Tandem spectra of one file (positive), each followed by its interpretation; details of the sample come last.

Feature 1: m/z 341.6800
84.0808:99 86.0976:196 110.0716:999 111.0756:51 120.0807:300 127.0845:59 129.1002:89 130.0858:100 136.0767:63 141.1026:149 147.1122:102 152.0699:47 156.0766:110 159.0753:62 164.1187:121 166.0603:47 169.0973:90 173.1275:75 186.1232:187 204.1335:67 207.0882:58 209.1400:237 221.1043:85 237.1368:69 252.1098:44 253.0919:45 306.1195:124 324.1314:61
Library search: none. No confident formula. By mass alone: 141.1026 C7H13N2O+, 84.0808 C5H10N+. RT = 2.4 min

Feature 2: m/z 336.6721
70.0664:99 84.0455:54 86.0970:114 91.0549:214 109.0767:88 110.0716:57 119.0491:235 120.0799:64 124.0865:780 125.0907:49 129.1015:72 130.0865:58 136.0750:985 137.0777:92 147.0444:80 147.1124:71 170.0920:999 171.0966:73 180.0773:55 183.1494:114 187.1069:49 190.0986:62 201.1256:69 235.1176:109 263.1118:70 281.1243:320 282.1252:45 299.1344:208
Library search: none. No confident formula. By mass alone: 130.0865 C6H12NO2+, 124.0865 C6H10N3+, 109.0767 C6H9N2+, 91.0549 C7H7+, 86.0970 C5H12N+. RT = 2.2 min

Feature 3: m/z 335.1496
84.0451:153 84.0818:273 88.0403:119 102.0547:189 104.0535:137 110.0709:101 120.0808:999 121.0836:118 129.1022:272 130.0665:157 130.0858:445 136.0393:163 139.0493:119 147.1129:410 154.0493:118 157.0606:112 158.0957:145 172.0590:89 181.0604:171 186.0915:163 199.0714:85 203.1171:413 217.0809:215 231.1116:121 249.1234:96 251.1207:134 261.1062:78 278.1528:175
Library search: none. Formula candidates: C19H19N4O2+ (score 0.08, explains 70%). By mass alone: 158.0957 C11H12N+, 157.0606 C6H9N2O3+, 147.1129 C6H15N2O2+, 139.0493 C6H7N2O2+, 110.0709 C5H8N3+, 102.0547 C4H8NO2+, 84.0451 C4H6NO+. RT = 2.4 min

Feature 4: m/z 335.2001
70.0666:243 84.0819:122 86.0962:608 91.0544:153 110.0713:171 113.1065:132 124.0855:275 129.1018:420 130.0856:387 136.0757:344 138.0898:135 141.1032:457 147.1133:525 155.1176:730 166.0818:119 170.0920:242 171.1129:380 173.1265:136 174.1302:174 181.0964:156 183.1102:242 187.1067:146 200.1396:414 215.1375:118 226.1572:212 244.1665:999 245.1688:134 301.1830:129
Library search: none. Formula candidates: C15H31N2O4S+ (score 0.28, explains 73%). By mass alone: 113.1065 C6H13N2+, 91.0544 C7H7+, 86.0962 C5H12N+. RT = 2.3 min

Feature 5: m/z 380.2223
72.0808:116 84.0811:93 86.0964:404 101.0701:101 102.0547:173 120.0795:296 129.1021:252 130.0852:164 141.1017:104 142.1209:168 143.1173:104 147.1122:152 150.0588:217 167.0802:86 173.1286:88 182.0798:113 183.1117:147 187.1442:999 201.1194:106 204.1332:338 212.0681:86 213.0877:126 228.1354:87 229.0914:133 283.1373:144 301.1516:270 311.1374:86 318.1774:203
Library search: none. No confident formula. By mass alone: 147.1122 C6H15N2O2+, 102.0547 C4H8NO2+, 101.0701 C4H9N2O+, 86.0964 C5H12N+, 84.0811 C5H10N+, 72.0808 C4H10N+. RT = 1.4 min

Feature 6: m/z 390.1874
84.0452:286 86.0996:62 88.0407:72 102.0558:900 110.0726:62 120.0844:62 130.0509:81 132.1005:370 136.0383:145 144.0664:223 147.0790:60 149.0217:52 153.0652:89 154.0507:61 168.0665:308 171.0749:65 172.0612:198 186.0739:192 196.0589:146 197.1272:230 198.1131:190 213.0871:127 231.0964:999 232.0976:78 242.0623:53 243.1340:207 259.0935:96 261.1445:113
Ion C16H28N3O8+, likely [M+H]+ of C16H27N3O8; structure open. Likely class: Carboxylic acids and derivatives. This scan alone may not settle the call. Estimated probability 0.93. RT = 1.8 min.
Peaks:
261.1445: C11H21N2O5+
259.0935: C10H15N2O6+
243.1340: C11H19N2O4+
242.0623: C5H12N3O8+
231.0964: C9H15N2O5+
213.0871: C9H13N2O4+
198.1131: C10H16NO3+
197.1272: C10H17N2O2+
172.0612: C7H10NO4+
154.0507: C7H8NO3+
153.0652: C7H9N2O2+
136.0383: C7H6NO2+
102.0558: C4H8NO2+
84.0452: C4H6NO+
Structure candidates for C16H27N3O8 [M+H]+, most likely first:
CC(C)CC(NC(=O)CCC(NC(=O)CCC(N)C(=O)O)C(=O)O)C(=O)O (in silico): 0.18
not listed: 0.82

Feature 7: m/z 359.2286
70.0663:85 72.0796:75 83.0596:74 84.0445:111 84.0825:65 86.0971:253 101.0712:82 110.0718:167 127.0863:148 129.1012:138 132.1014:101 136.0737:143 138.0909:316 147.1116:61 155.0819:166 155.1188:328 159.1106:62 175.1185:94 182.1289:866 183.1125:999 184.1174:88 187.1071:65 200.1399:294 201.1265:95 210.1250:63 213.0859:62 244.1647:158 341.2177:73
Tentatively Gln-Val-Leu, CC(C)CC(NC(=O)C(NC(=O)C(N)CCC(N)=O)C(C)C)C(=O)O or a related isomer (C16H30N4O5, [M+H]+). Estimated probability 0.51. RT = 2.3 min.
Peaks:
341.2177: C16H29N4O4+
244.1647: C11H22N3O3+
213.0859: C9H13N2O4+
201.1265: C14H17O+
200.1399: C9H18N3O2+
187.1071: C8H15N2O3+
183.1125: C9H15N2O2+
182.1289: C9H16N3O+
175.1185: C6H15N4O2+
155.0819: C7H11N2O2+
138.0909: C8H12NO+
132.1014: C6H14NO2+
127.0863: C6H11N2O+
110.0718: C5H8N3+
101.0712: C4H9N2O+
86.0971: C5H12N+
84.0445: C4H6NO+
83.0596: C4H7N2+
Structure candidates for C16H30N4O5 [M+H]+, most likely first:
Gln-Val-Leu, CC(C)CC(NC(=O)C(NC(=O)C(N)CCC(N)=O)C(C)C)C(=O)O: 0.37
Gln-Val-Ile, CCC(C)C(NC(=O)C(NC(=O)C(N)CCC(N)=O)C(C)C)C(=O)O: 0.11
not listed: 0.52

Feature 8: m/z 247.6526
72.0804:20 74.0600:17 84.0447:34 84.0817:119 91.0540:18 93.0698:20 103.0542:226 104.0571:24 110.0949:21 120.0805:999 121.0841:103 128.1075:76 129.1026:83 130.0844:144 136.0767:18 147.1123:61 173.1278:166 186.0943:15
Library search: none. No confident formula. RT = 1.5 min

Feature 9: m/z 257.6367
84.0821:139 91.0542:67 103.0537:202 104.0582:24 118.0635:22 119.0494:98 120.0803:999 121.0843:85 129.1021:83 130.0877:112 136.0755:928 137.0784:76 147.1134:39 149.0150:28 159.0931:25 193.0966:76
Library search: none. No confident formula. RT = 1.8 min

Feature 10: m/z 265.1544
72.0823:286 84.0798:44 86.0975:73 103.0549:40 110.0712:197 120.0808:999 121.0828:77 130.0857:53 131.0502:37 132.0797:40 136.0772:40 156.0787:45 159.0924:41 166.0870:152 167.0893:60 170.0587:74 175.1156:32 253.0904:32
Tentatively Valylphenylalanine, CC(C)C(N)C(=O)NC(Cc1ccccc1)C(=O)O or a related isomer (C14H20N2O3, [M+H]+). This scan alone may not settle the call. Estimated probability 0.56. RT = 2.2 min.
Peaks:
166.0870: C9H12NO2+
159.0924: C10H11N2+
130.0857: C6H12NO2+
103.0549: C8H7+
84.0798: C5H10N+
Structure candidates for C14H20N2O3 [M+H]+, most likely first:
Valylphenylalanine, CC(C)C(N)C(=O)NC(Cc1ccccc1)C(=O)O: 0.22
not listed: 0.78

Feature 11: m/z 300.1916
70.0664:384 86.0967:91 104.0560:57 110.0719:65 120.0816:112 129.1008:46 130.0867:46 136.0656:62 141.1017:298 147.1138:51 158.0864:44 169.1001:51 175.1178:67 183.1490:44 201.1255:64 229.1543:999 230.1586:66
Ion C14H26N3O4+, likely [M+H]+ of C14H25N3O4; structure open. This scan alone may not settle the call. Estimated probability 0.92. RT = 1.3 min.
Peaks:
229.1543: C11H21N2O3+
183.1490: C10H19N2O+
169.1001: C13H13+
141.1017: C7H13N2O+
130.0867: C6H12NO2+
110.0719: C5H8N3+
86.0967: C5H12N+
Structure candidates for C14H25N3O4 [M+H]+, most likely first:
Ala-Pro-Ile, CCC(C)C(NC(=O)C1CCCN1C(=O)C(C)N)C(=O)O: 0.13
Ala-Pro-Leu, CC(C)CC(NC(=O)C1CCCN1C(=O)C(C)N)C(=O)O: 0.04
not listed: 0.83

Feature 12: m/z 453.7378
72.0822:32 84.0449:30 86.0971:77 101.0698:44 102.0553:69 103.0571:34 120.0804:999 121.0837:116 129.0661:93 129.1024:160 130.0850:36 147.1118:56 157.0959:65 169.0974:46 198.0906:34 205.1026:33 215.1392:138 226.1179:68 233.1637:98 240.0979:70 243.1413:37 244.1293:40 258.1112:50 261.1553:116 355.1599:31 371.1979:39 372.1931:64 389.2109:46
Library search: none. No confident formula. By mass alone: 102.0553 C4H8NO2+, 86.0971 C5H12N+. RT = 1.9 min

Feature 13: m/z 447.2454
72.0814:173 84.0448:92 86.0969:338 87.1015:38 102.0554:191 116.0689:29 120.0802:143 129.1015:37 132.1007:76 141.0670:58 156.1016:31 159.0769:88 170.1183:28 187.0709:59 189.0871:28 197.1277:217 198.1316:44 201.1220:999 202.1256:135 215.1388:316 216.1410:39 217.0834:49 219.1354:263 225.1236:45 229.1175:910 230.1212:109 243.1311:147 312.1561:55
Ion C19H35N4O8+, likely [M+H]+ of C19H34N4O8; structure open. Likely class: Polypeptides. Estimated probability 0.97. RT = 1.5 min.
Peaks:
312.1561: C14H22N3O5+
229.1175: C10H17N2O4+
225.1236: C11H17N2O3+
219.1354: C12H17N3O+•
215.1388: C10H19N2O3+
197.1277: C10H17N2O2+
187.0709: C7H11N2O4+
159.0769: C6H11N2O3+
102.0554: C4H8NO2+
86.0969: C5H12N+
84.0448: C4H6NO+
72.0814: C4H10N+
Structure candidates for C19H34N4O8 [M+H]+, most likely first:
CC(C)CC(NC(=O)C(CCC(=O)O)NC(=O)C(N)C(C)C)C(=O)NC(CO)C(=O)O (in silico): 0.12
CCC(C)C(NC(=O)C(CCC(=O)O)NC(=O)C(N)C(C)C)C(=O)NC(CO)C(=O)O (in silico): 0.05
not listed: 0.83

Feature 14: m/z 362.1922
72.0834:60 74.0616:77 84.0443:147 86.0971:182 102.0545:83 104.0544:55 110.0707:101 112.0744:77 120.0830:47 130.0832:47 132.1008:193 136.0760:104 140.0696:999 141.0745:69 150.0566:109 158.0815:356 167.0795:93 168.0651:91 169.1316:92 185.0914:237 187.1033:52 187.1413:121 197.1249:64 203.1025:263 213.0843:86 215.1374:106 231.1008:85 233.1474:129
Tentatively Glu-Thr-Ile, CCC(C)C(NC(=O)C(NC(=O)C(N)CCC(=O)O)C(C)O)C(=O)O or a related isomer (C15H27N3O7, [M+H]+). Estimated probability 0.50. RT = 1.2 min.
Peaks:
231.1008: C14H15O3+
203.1025: C8H15N2O4+
185.0914: C8H13N2O3+
168.0651: C8H10NO3+
158.0815: C7H12NO3+
140.0696: C7H10NO2+
110.0707: C5H8N3+
102.0545: C4H8NO2+
86.0971: C5H12N+
84.0443: C4H6NO+

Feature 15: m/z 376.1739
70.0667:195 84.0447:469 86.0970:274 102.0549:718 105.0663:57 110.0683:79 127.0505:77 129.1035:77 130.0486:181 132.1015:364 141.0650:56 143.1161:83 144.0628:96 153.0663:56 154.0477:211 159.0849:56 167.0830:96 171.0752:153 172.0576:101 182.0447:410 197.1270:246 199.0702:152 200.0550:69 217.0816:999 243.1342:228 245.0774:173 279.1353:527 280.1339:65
Tentatively Asp-Glu-Leu, CC(C)CC(NC(=O)C(CCC(=O)O)NC(=O)C(N)CC(=O)O)C(=O)O or a related isomer (C15H25N3O8, [M+H]+). Estimated probability 0.50. RT = 1.2 min.
Peaks:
245.0774: C9H13N2O6+
243.1342: C11H19N2O4+
217.0816: C8H13N2O5+
200.0550: C8H10NO5+
199.0702: C8H11N2O4+
182.0447: C8H8NO4+
171.0752: C7H11N2O3+
153.0663: C7H9N2O2+
141.0650: C6H9N2O2+
132.1015: C6H14NO2+
127.0505: C5H7N2O2+
105.0663: C3H9N2O2+
102.0549: C4H8NO2+
86.0970: C5H12N+
84.0447: C4H6NO+
Structure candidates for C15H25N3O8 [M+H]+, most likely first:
Asp-Glu-Ile, CCC(C)C(NC(=O)C(CCC(=O)O)NC(=O)C(N)CC(=O)O)C(=O)O: 0.09
Asp-Glu-Leu, CC(C)CC(NC(=O)C(CCC(=O)O)NC(=O)C(N)CC(=O)O)C(=O)O: 0.08
not listed: 0.83

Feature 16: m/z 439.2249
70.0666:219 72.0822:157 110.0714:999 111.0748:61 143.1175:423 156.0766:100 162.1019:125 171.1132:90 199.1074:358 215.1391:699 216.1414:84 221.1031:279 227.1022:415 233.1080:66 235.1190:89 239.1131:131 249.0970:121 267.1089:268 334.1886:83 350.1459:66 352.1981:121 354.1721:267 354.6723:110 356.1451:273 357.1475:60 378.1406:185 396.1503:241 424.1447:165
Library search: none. No confident formula. By mass alone: 162.1019 C9H12N3+, 156.0766 C6H10N3O2+. RT = 2.3 min

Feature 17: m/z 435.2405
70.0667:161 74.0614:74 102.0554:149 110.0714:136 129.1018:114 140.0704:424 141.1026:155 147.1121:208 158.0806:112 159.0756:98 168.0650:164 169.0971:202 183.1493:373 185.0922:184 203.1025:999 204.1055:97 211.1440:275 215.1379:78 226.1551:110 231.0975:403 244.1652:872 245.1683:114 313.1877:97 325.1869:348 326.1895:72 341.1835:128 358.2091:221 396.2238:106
Likely magnesium adduct ion: MgC15H38N3O8Na+. Estimated probability 0.59. RT = 2.3 min

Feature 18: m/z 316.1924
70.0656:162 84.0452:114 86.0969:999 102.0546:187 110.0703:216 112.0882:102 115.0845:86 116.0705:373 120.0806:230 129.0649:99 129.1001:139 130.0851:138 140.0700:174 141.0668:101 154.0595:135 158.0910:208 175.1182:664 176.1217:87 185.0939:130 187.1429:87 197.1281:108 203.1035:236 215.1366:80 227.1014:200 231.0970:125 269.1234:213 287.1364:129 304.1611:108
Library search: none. No confident formula. By mass alone: 116.0705 C5H10NO2+, 102.0546 C4H8NO2+, 86.0969 C5H12N+, 70.0656 C4H8N+. RT = 1.3 min

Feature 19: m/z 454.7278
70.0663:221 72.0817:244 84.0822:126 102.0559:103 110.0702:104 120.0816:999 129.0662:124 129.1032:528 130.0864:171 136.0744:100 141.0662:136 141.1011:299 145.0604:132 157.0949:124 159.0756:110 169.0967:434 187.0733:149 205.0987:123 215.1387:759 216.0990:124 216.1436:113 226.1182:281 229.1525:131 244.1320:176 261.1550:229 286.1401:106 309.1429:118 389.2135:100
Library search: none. No confident formula. By mass alone: 159.0756 C6H11N2O3+, 145.0604 C5H9N2O3+, 130.0864 C6H12NO2+. RT = 1.9 min

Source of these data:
Source: Mus musculus
MS platform: impact
Study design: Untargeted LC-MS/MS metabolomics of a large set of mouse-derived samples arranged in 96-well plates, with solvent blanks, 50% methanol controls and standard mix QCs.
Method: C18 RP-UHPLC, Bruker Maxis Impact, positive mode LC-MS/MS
Keywords: GNPS, Metabolomics, mus musculus
Repository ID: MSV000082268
